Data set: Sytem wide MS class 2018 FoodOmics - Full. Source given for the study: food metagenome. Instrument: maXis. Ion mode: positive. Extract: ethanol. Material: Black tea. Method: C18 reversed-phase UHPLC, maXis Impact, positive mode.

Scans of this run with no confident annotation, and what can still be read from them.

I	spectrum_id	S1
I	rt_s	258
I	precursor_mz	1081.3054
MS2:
{85.029, 54} = C4H5O2+,
{127.039, 62} = C6H7O3+,
{145.049, 113} = C6H9O4+,
{147.043, 1000} = C9H7O2+,
{148.047, 95},
{165.054, 97} = C9H9O3+,
{291.085, 154} = C15H15O6+,
{303.050, 500} = C15H11O7+,
{304.053, 79},
{309.097, 635} = C15H17O7+,
{310.099, 98}
END
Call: [M+H]+ of C48H56O28; a weak lead is CC1OC(OCC2OC(Oc3c(-c4ccc(O)c(O)c4)oc4cc(O)cc(O)c4c3=O)C(OC(=O)C=Cc3ccc(O)cc3)C(OC3OC(CO)C(O)C(O)C3O)C2O)C(O)C(OC2OC(CO)C(O)C(O)C2O)C1O or something close to it. Class: Flavonoids.
Possible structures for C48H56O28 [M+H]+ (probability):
CC1OC(OCC2OC(Oc3c(-c4ccc(O)c(O)c4)oc4cc(O)cc(O)c4c3=O)C(OC(=O)C=Cc3ccc(O)cc3)C(OC3OC(CO)C(O)C(O)C3O)C2O)C(O)C(OC2OC(CO)C(O)C(O)C2O)C1O: 11%
none of these: 89%

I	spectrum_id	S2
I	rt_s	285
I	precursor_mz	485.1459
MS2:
{128.044, 52},
{131.049, 148} = C9H7O+,
{135.044, 121} = C8H7O2+,
{145.028, 58} = C9H5O2+,
{147.043, 258} = C9H7O2+,
{148.052, 53},
{163.038, 1000} = C9H7O3+,
{164.041, 114},
{483.222, 274}
END
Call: [M+H]+ of C25H24O10; a weak lead is O=C(C=Cc1ccccc1)OC1CC(O)(C(=O)O)CC(OC(=O)C=Cc2ccc(O)c(O)c2)C1O or something close to it. Class: Organooxygen compounds.
Possible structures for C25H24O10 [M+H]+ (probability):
O=C(C=Cc1ccccc1)OC1CC(O)(C(=O)O)CC(OC(=O)C=Cc2ccc(O)c(O)c2)C1O: 36%
O=C(C=Cc1ccc(O)c(O)c1)OC1CC(O)(C(=O)O)CC(O)C1OC(=O)C=Cc1ccccc1 (in silico): 6%
O=C(C=Cc1ccccc1)OC1CC(O)(C(=O)O)CC(O)C1OC(=O)C=Cc1ccc(O)c(O)c1 (in silico): 6%
none of these: 52%

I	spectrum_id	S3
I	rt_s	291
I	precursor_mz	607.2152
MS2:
{153.019, 60},
{177.055, 66} = C10H9O3+,
{409.122, 42} = C21H22NaO7+,
{410.133, 485},
{411.137, 168},
{607.215, 1000} = precursor
END
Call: Ion C31H36NaO11+, likely [M+Na]+ of C31H36O11; structure open. This scan alone may not settle the call.
Possible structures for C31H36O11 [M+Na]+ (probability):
buddlenol B, COc1cc(C(O)C(CO)Oc2c(OC)cc(C3Oc4c(OC)cc(C=CCO)cc4C3CO)cc2OC)ccc1O: 20%
Hedyotol C, COc1cc(C(O)C(CO)Oc2c(OC)cc(C3OCC4C(c5ccc(O)c(OC)c5)OCC34)cc2OC)ccc1O: 19%
none of these: 61%

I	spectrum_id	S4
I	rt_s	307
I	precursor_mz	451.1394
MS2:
{103.055, 188} = C8H7+,
{119.049, 111} = C8H7O+,
{131.048, 730} = C9H7O+,
{132.051, 75},
{147.044, 1000} = C9H7O2+,
{148.048, 117},
{261.108, 53},
{303.085, 133} = C16H15O6+,
{304.085, 47}
END
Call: Ion C25H23O8+, likely [M+H]+ of C25H22O8; structure open.

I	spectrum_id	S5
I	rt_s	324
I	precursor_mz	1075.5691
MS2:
{115.038, 137} = C5H7O3+,
{129.054, 178} = C6H9O3+,
{133.047, 129},
{141.017, 357} = C6H5O4+,
{147.065, 618} = C6H11O4+,
{159.027, 355} = C6H7O5+,
{163.058, 1000} = C6H11O5+,
{177.039, 165} = C6H9O6+,
{191.180, 153} = C14H23+,
{205.162, 119},
{215.180, 188} = C16H23+,
{225.074, 228} = C11H13O5+,
{233.187, 221} = C16H25O+,
{243.085, 181} = C11H15O6+,
{273.094, 195} = C12H17O7+,
{279.108, 407} = C11H19O8+,
{287.079, 115},
{295.104, 138},
{305.085, 257} = C12H17O9+,
{309.079, 127} = C11H17O10+,
{309.119, 244} = C12H21O9+,
{321.084, 196},
{339.093, 402} = C12H19O11+,
{405.351, 250} = C30H45+,
{423.360, 853} = C30H47O+,
{424.363, 244},
{441.373, 546} = C30H49O2+,
{442.378, 174}
END
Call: Best ion formula, uncertain: C53H87O22+. This ion alone may not settle the call.

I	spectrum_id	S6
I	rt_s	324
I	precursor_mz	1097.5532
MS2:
{319.109, 88},
{343.064, 181},
{639.178, 744} = C25H35O19+,
{640.182, 187},
{1097.552, 1000} = precursor
END
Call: Best ion formula, uncertain: C53H86NaO22+.

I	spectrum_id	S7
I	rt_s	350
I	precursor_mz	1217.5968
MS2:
{115.039, 128} = C5H7O3+,
{133.049, 182} = C5H9O4+,
{141.017, 317} = C6H5O4+,
{145.050, 153} = C6H9O4+,
{159.028, 266} = C6H7O5+,
{163.059, 1000} = C6H11O5+,
{177.039, 180} = C6H9O6+,
{191.177, 149},
{211.144, 192},
{229.157, 229} = C16H21O+,
{273.059, 237} = C11H13O8+,
{309.082, 172} = C11H17O10+,
{321.081, 212} = C12H17O10+,
{339.091, 530} = C12H19O11+,
{401.318, 138} = C30H41+,
{407.329, 305} = C29H43O+,
{419.330, 639} = C30H43O+,
{420.336, 220},
{425.342, 156} = C29H45O2+,
{437.340, 751} = C30H45O2+,
{438.346, 263},
{455.352, 173} = C30H47O3+,
{479.353, 213},
{489.373, 221},
{497.362, 288} = C32H49O4+,
{498.364, 208},
{507.383, 172},
{515.371, 171} = C32H51O5+
END
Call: [M+H]+ of C59H92O26; a weak lead is Chakasaponins I, CC=C(C)C(=O)OC1C(OC(C)=O)C2(CO)C(O)CC3(C)C(=CCC4C5(C)CCC(OC6OC(C(=O)O)C(O)C(OC7OCC(O)C(O)C7OC7OCC(O)C(O)C7O)C6OC6OC(CO)C(O)C(O)C6O)C(C)(C)C5CCC43C)C2CC1(C)C or something close to it.
Possible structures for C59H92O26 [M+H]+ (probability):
Chakasaponins I, CC=C(C)C(=O)OC1C(OC(C)=O)C2(CO)C(O)CC3(C)C(=CCC4C5(C)CCC(OC6OC(C(=O)O)C(O)C(OC7OCC(O)C(O)C7OC7OCC(O)C(O)C7O)C6OC6OC(CO)C(O)C(O)C6O)C(C)(C)C5CCC43C)C2CC1(C)C: 13%
CC=C(C)C(=O)OC1C(OC(C)=O)C(C)(C)CC2C3=CCC4C5(C)CCC(OC6OC(C(=O)O)C(O)C(OC7OCC(O)C(O)C7OC7OCC(O)C(O)C7O)C6OC6OC(CO)C(O)C(O)C6O)C(C)(C)C5CCC4(C)C3(C)CC(O)C21CO: 7%
CC=C(C)C(=O)OC1C(O)C2(COC(C)=O)C(O)CC3(C)C(=CCC4C5(C)CCC(OC6OC(C(=O)O)C(O)C(OC7OCC(O)C(O)C7OC7OCC(O)C(O)C7O)C6OC6OC(CO)C(O)C(O)C6O)C(C)(C)C5CCC43C)C2CC1(C)C: 5%
none of these: 75%

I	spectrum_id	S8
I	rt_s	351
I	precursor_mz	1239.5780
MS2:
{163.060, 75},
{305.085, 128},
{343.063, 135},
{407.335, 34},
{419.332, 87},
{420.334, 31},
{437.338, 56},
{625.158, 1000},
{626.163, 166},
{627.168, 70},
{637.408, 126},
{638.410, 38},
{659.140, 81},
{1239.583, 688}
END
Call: Composition C59H92NaO26+; not identified further. Some main peaks are unassigned, so the spectrum may be mixed.
